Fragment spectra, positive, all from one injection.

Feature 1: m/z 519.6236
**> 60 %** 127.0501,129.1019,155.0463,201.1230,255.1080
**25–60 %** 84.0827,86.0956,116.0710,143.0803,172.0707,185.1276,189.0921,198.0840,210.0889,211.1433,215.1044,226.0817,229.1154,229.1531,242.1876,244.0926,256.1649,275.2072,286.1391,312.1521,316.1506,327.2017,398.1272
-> Small ions: 116.0710 C5H10NO2+, 86.0956 C5H12N+, 84.0827 C5H10N+. Observed at 4.3 min.

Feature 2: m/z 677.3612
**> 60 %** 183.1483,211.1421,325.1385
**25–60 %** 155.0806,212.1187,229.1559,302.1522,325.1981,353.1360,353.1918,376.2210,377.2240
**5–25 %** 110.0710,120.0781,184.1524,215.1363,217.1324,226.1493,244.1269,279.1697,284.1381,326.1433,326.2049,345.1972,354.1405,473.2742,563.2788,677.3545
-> Likely formula C36H48N6O7 ([M+H]+, ion C36H49N6O7+). Likely class: Polypeptides. This scan alone may not settle the call. Observed at 4.3 min.

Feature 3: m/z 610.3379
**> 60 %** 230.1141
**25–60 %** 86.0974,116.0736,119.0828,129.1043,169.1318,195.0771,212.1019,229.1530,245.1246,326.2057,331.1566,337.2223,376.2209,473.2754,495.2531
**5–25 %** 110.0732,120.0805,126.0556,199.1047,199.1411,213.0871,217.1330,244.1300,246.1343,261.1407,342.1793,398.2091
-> Small ions: 86.0974 C5H12N+. Observed at 4.4 min.

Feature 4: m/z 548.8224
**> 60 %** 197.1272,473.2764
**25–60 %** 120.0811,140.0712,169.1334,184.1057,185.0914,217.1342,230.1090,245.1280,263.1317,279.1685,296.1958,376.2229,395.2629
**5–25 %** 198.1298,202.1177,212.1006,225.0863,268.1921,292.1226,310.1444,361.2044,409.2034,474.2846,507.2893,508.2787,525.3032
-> No annotation. Observed at 4.4 min.

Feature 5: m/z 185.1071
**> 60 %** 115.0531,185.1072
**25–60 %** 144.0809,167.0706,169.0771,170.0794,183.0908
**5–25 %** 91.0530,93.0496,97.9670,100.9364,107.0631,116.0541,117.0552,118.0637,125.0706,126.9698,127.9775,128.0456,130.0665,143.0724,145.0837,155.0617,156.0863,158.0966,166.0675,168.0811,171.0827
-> Losses from the precursor: NH3 to 168.0811, HCN to 158.0966. Likely formula C12H12N2 ([M+H]+, ion C12H13N2+). Observed at 4.5 min.
Candidates for C12H12N2 [M+H]+, with the chance of each: Harmalan, CC1=NCCc2c1[nH]c1ccccc21: 0.34; 6-methyl-8,9-dihydro-3H-pyrrolo[3,2-f]isoquinoline, CC1=NCCc2c1ccc1[nH]ccc21: 0.06; CC1=NCCc2c[nH]c3cccc1c23: 0.06; something else: 0.54

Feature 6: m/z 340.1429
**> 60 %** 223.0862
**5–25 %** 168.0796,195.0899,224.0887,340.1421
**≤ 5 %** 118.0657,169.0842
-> Best ion formula, uncertain: C22H18N3O+. Observed at 4.7 min.
Candidates for C22H17N3O [M+H]+, with the chance of each: Lysiformine, Oc1cnc(Cc2c[nH]c3ccccc23)cc1-c1c[nH]c2ccccc12: 0.46; something else: 0.54

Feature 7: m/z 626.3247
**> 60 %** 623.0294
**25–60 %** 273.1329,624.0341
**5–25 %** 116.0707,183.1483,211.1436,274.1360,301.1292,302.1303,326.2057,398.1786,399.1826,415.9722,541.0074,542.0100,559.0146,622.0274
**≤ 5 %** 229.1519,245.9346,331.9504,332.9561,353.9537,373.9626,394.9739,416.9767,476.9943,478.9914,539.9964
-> Likely formula C31H43N7O7 ([M+H]+, ion C31H44N7O7+). Some main peaks are unassigned, so the spectrum may be mixed. Observed at 4.7 min.

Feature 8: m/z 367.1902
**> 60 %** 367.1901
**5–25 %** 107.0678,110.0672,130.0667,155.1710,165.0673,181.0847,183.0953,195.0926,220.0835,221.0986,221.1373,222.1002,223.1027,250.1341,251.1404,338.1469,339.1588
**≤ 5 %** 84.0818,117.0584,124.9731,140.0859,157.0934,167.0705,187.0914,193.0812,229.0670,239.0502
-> Losses from the precursor: C2H4 to 339.1588. Small ions: 84.0818 C5H10N+. Observed at 4.8 min.

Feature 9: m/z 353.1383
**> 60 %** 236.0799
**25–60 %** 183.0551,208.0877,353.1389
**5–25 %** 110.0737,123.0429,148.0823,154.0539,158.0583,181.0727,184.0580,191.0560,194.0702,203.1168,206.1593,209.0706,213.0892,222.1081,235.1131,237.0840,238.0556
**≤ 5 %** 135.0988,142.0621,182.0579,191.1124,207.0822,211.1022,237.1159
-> Likely formula C22H16N4O ([M+H]+, ion C22H17N4O+). Observed at 4.8 min.

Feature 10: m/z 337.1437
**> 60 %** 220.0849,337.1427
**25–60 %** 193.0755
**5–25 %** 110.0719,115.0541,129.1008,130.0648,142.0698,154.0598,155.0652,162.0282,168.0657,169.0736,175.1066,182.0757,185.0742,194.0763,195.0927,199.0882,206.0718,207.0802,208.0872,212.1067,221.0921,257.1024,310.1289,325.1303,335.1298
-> Composition C22H17N4+; not identified further. This scan alone may not settle the call. Observed at 5.0 min.

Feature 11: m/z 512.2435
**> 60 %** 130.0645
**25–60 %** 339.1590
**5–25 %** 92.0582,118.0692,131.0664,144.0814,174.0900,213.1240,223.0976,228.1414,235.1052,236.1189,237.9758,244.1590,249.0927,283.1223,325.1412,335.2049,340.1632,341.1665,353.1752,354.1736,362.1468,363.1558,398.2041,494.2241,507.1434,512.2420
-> No annotation. Observed at 5.2 min.

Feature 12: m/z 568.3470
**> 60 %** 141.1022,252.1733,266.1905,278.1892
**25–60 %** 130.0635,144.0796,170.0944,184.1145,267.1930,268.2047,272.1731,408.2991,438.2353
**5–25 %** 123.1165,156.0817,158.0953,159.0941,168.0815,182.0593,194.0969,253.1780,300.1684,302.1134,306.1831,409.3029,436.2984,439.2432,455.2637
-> Not annotated. Observed at 5.5 min.

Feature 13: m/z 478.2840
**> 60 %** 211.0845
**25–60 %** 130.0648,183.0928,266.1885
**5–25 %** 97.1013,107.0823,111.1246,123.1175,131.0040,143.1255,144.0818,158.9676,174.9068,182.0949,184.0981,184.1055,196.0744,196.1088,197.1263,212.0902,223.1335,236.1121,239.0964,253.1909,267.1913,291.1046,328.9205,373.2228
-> Small ions: 123.1175 C9H15+, 97.1013 C7H13+. Observed at 6.2 min.

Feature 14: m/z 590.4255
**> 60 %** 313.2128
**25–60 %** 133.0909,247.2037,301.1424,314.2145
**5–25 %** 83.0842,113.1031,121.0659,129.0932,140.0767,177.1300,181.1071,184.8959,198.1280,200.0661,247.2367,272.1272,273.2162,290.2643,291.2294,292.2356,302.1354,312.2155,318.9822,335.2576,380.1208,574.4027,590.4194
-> Best ion formula, uncertain: C31H60NO9+. Observed at 7.2 min.
Candidates for C31H56O9 [M+NH4]+, with the chance of each: CCCCCCCCCc1ccc(OCCOCCOCCOCCOCCOCCOCCOCCO)cc1: 0.44; something else: 0.56

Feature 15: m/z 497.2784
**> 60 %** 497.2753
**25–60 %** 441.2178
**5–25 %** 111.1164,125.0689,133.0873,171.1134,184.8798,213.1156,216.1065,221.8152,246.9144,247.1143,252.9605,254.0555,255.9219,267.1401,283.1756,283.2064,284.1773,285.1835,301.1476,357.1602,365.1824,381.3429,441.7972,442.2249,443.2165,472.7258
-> Losses from the precursor: C4H8 to 441.2178. Composition C28H43NaO4P+; not identified further. Another ion of the same compound would help confirm this. Observed at 8.1 min.

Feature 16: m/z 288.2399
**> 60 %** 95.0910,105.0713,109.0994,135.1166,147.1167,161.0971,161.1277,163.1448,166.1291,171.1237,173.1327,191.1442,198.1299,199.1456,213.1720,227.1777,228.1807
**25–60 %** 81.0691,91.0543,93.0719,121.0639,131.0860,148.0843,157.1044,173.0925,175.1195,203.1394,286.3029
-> Composition C20H31O+; not identified further. The selected precursor is its M+1 isotope peak. Observed at 8.2 min.

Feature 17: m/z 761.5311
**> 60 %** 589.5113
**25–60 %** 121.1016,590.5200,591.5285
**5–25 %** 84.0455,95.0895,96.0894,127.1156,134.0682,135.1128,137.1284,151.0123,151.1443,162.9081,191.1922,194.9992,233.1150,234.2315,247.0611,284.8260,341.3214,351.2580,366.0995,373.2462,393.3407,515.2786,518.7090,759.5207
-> Likely formula C41H77O10P ([M+H]+, ion C41H78O10P+). Observed at 8.4 min.

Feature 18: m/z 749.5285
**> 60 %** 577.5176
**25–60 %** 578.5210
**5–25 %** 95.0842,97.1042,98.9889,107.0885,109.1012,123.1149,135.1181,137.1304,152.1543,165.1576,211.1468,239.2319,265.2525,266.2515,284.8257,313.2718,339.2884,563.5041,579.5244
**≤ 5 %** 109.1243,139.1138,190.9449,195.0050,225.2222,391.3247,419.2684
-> Likely formula C40H77O10P ([M+H]+, ion C40H78O10P+). Observed at 8.9 min.

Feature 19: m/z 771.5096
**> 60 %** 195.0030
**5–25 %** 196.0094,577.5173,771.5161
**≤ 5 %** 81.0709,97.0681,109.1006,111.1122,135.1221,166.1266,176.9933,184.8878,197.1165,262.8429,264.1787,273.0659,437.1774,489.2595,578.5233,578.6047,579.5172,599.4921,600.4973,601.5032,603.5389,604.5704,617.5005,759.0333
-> Likely formula C40H77O10P ([M+Na]+, ion C40H77NaO10P+). Observed at 8.9 min.

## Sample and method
Source given for the study: environmental samples
Acquired on: maXis
Study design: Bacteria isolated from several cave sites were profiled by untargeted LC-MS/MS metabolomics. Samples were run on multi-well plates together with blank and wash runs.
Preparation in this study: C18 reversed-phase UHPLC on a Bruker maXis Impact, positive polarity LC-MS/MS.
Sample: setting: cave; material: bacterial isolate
Study: Cave Bacteria Metabolic Profiling
Accession: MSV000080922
